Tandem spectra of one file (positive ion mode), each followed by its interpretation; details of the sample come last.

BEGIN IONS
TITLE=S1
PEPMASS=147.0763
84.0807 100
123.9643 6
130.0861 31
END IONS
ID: Ion formula C5H11N2O3+; adduct and structure open. The spectrum may be mixed. Retention time: 124 s. CE 40.

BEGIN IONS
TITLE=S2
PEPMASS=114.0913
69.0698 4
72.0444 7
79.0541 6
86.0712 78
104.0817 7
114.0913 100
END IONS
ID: Ion formula probably C6H12NO+. May be an in-source fragment. The spectrum may be mixed. Retention time: 129 s. CE 40.

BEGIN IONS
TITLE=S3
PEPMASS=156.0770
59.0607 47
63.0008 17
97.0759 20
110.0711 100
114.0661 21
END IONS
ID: Ion C6H10N3O2+, likely [M+H]+ of C6H9N3O2; structure open. Retention time: 136 s. CE 40.
Chance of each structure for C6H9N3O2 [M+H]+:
- histidine, NC(Cc1c[nH]cn1)C(=O)O 0.36
- none of these 0.64
Assigned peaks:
- 114.0661 = C4H8N3O+ (loss of C2H2O)
- 110.0711 = C5H8N3+ (loss of CH2O2)
- 97.0759 = C5H9N2+ (loss of CHNO2)
- 59.0607 = C2H7N2+ (loss of C4H3NO2)

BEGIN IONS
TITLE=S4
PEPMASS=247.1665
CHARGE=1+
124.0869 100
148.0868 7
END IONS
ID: Ion formula probably C12H19N6+. Retention time: 136 s. CE 40.
Assigned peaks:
- 148.0868 = C8H10N3+ (loss of C4H9N3)
- 124.0869 = C6H10N3+ (loss of C6H9N3)

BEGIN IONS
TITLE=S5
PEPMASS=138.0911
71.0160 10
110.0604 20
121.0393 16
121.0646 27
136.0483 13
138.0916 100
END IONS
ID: Ion C8H12NO+, likely [M+H]+ of C8H11NO; structure open. Retention time: 144 s. CE 40.
Assigned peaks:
- 138.0916 = precursor
- 121.0646 = C8H9O+ (loss of NH3)
- 110.0604 = C6H8NO+ (loss of C2H4)

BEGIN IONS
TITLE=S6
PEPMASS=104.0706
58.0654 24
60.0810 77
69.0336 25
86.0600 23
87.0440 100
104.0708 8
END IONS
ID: Ion C4H10NO2+, likely [M+H]+ of C4H9NO2; structure open. The spectrum may be mixed. Retention time: 152 s. CE 40.
Chance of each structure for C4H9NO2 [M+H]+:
- gamma-Aminobutyric acid, NCCCC(=O)O 0.29
- 3-Aminobutanoic acid, CC(N)CC(=O)O 0.04
- none of these 0.67
Assigned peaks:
- 104.0708 = precursor
- 87.0440 = C4H7O2+ (loss of NH3)
- 86.0600 = C4H8NO+ (loss of H2O)
- 69.0336 = C4H5O+ (loss of H2O + NH3)
- 60.0810 = C3H10N+ (loss of CO2)
- 58.0654 = C3H8N+ (loss of CH2O2)

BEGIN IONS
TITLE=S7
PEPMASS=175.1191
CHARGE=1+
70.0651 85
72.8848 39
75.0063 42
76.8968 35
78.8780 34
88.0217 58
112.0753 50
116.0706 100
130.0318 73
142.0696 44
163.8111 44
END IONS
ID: [M+H]+ of C6H14N4O2; best candidate, uncertain: Arginine, NC(N)=NCCCC(N)C(=O)O. The spectrum may be mixed. Retention time: 152 s. CE 40.

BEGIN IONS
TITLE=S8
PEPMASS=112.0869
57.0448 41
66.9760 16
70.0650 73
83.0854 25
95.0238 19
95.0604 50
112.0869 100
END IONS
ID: Ion C5H10N3+, likely [M+H]+ of C5H9N3; structure open. The spectrum may be mixed. Retention time: 154 s. CE 40.
Chance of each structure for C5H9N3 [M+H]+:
- 2,5-dihydropyrrole-1-carboximidamide, N=C(N)N1CC=CC1 0.10
- Histamine, NCCc1c[nH]cn1 0.06
- 6-methyl-4,5-dihydropyrimidin-2-amine, CC1=NC(N)=NCC1 0.04
- none of these 0.80
Assigned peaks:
- 112.0869 = precursor
- 95.0604 = C5H7N2+ (loss of NH3)
- 70.0650 = C4H8N+ (loss of CH2N2)
- 57.0448 = C2H5N2+ (loss of C3H5N)

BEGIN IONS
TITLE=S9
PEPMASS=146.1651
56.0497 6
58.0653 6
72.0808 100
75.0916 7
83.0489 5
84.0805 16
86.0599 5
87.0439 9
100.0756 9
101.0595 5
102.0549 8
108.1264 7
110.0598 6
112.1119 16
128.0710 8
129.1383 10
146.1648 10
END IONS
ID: Likely spermidine, NCCCCNCCCN or a close isomer (C7H19N3, [M+H]+). Class: Organonitrogen compounds. The spectrum may be mixed. Retention time: 156 s. CE 40.
Chance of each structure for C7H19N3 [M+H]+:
- spermidine, NCCCCNCCCN 0.43
- none of these 0.57
Assigned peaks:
- 146.1648 = precursor
- 129.1383 = C7H17N2+ (loss of NH3)
- 75.0916 = C3H11N2+ (loss of C4H9N)
- 72.0808 = C4H10N+ (loss of C3H10N2)
- 58.0653 = C3H8N+ (loss of C4H12N2)
- 56.0497 = C3H6N+ (loss of C4H14N2)

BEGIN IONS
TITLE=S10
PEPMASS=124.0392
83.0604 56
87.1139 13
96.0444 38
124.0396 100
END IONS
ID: Ion formula probably C6H6NO2+. The spectrum may be mixed. Retention time: 160 s. CE 40.

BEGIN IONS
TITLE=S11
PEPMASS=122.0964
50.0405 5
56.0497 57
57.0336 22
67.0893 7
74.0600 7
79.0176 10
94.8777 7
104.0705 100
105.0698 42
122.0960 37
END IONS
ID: Ion formula C8H12N+; adduct and structure open. The spectrum may be mixed. Retention time: 162 s. CE 40.

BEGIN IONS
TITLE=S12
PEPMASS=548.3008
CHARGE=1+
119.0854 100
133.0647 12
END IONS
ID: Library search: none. Candidate ion formulas, none certain: C33H42NO6+ (100% of fragment height). Under C33H42NO6+: assigned ions: 133.0647 C9H9O+, 119.0854 C9H11+. Retention time: 170 s. CE 40.

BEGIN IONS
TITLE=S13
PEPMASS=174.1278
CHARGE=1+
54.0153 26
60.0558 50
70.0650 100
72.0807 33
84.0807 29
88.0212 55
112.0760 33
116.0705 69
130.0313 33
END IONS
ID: Ion formula probably C12H16N+. Much of the strong signal is not assigned to this ion. Retention time: 172 s. CE 40.

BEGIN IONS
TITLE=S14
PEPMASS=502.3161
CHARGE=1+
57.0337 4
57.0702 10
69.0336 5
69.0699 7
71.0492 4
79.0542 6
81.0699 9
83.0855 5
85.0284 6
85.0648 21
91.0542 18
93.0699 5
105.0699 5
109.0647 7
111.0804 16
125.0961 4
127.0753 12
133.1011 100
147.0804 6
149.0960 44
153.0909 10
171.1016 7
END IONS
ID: Likely CCCc1ccc(C2OC(C(O)CO)C3OC(c4ccc(CCC)cc4)OC(CCC)C3O2)cc1 (C29H40O6, [M+NH4]+). Retention time: 174 s. CE 40.
Chance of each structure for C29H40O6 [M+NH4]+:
- CCCc1ccc(C2OC(C(O)CO)C3OC(c4ccc(CCC)cc4)OC(CCC)C3O2)cc1 0.80
- none of these 0.20
Assigned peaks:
- 171.1016 = C9H15O3+
- 153.0909 = C9H13O2+
- 149.0960 = C10H13O+
- 147.0804 = C10H11O+
- 133.1011 = C10H13+
- 127.0753 = C7H11O2+
- 125.0961 = C8H13O+
- 111.0804 = C7H11O+
- 109.0647 = C7H9O+
- 105.0699 = C8H9+
- 93.0699 = C7H9+
- 91.0542 = C7H7+ benzyl/tropylium
- 85.0648 = C5H9O+
- 85.0284 = C4H5O2+
- 83.0855 = C6H11+
- 81.0699 = C6H9+
- 79.0542 = C6H7+
- 71.0492 = C4H7O+
- 69.0699 = C5H9+
- 69.0336 = C4H5O+
- 57.0702 = C4H9+
- 57.0337 = C3H5O+

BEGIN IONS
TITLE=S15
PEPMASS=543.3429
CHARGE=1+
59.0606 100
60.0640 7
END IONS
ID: Ion formula probably C31H47N2O6+. This ion alone may not settle the call. Retention time: 174 s. CE 40.
Assigned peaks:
- 59.0606 = C2H7N2+

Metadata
Organism listed for the study: Homo sapiens
MS platform: Thermo Q Exactive Plus Orbitrap
Preparation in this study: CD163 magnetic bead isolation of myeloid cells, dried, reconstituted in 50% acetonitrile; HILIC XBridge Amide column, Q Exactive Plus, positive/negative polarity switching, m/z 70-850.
Run details: material: Brain; chromatography: HILIC; Water''s Xbridge amide (100 x 3mm, 3.5 um)
Project: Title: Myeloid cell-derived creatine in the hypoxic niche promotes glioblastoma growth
